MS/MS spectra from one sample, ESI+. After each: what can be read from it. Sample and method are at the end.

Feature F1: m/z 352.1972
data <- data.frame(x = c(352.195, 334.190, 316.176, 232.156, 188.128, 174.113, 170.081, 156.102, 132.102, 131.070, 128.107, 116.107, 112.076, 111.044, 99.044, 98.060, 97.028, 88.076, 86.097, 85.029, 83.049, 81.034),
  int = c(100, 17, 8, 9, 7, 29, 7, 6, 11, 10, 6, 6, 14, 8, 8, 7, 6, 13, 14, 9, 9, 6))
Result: Ion C15H30NO8+, likely [M+H]+ of C15H29NO8; structure open. This scan alone may not settle the call. Estimated probability 0.86. Elutes at 56 s.
Fragment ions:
352.195 C15H30NO8+ (precursor)
316.176 C15H26NO6+
188.128 C9H18NO3+
174.113 C8H16NO3+
170.081 C8H12NO3+
156.102 C8H14NO2+
132.102 C6H14NO2+
131.070 C6H11O3+
128.107 C7H14NO+
116.107 C6H14NO+
112.076 C6H10NO+
111.044 C6H7O2+
99.044 C5H7O2+
98.060 C5H8NO+
97.028 C5H5O2+
88.076 C4H10NO+
86.097 C5H12N+
85.029 C4H5O2+
83.049 C5H7O+
81.034 C5H5O+

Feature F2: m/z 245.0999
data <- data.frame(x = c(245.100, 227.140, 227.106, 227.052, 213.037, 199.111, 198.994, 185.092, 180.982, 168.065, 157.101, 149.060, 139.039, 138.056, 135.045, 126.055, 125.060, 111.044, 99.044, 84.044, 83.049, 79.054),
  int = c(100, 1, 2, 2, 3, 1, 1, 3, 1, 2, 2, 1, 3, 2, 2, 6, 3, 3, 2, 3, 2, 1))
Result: Ion formula probably C9H18NaO6+. This scan alone may not settle the call. Elutes at 59 s.

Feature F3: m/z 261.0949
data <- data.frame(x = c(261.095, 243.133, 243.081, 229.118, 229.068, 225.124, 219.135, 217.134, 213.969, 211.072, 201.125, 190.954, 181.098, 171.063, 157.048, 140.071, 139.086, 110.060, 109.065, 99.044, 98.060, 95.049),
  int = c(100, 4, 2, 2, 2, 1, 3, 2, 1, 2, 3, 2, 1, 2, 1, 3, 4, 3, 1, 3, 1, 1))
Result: Mass differences fit CH4O to 229.068. By mass alone: 140.071 C7H10NO2+, 110.060 C6H8NO+, 109.065 C7H9O+, 99.044 C5H7O2+, 98.060 C5H8NO+, 95.049 C6H7O+. Elutes at 59 s.

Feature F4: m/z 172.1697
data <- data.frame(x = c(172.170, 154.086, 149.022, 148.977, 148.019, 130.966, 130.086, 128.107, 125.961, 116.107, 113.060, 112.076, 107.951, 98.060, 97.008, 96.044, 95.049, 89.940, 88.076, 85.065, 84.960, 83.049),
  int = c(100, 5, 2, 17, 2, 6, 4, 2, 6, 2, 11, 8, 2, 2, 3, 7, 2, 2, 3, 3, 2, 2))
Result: Ion formula probably C10H22NO+. Elutes at 59 s.

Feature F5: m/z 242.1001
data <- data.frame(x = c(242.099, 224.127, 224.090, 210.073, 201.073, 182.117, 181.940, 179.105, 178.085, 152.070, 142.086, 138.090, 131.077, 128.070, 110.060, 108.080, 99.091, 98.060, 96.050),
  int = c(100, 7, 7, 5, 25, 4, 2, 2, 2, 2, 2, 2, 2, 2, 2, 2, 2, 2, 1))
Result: Ion formula probably C9H17NNaO5+. This scan alone may not settle the call. Estimated probability 0.75. Elutes at 60 s.
Fragment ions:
242.099 C9H17NNaO5+ (precursor)
224.090 C9H15NNaO4+
210.073 C8H13NNaO4+
201.073 C7H14NaO5+
152.070 C8H10NO2+
142.086 C7H12NO2+
128.070 C6H10NO2+
110.060 C6H8NO+
98.060 C5H8NO+

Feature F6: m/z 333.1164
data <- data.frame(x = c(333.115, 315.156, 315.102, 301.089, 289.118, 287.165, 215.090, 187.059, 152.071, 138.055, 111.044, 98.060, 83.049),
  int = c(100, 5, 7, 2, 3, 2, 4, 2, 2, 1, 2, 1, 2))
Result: Ion formula probably C12H22NaO9+. This scan alone may not settle the call. Elutes at 61 s.

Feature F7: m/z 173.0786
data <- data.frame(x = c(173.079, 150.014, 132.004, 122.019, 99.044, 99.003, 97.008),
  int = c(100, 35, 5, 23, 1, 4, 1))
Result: Ion formula probably C6H14NaO4+. This scan alone may not settle the call. Elutes at 61 s.

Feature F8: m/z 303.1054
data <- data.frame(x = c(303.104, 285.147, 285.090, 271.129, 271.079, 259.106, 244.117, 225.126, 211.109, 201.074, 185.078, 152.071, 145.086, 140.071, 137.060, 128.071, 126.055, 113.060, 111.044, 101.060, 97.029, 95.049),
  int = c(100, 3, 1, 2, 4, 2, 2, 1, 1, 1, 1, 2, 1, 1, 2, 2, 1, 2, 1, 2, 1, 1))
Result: Mass differences fit CH4O to 271.079. By mass alone: 152.071 C8H10NO2+, 145.086 C7H13O3+, 140.071 C7H10NO2+, 137.060 C8H9O2+, 128.071 C6H10NO2+, 126.055 C6H8NO2+, 113.060 C6H9O2+, 111.044 C6H7O2+, 101.060 C5H9O2+, 97.029 C5H5O2+, 95.049 C6H7O+. Elutes at 62 s.

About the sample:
Source given for the study: environmental samples
MS platform: Q Exactive
Study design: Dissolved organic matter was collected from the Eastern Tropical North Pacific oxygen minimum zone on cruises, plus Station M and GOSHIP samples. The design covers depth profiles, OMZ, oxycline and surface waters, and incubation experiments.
Extract: solid phase extraction (PPL), methanol
Material: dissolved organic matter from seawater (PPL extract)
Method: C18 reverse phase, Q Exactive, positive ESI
Dataset: Lab ETNP 2017 and 2018
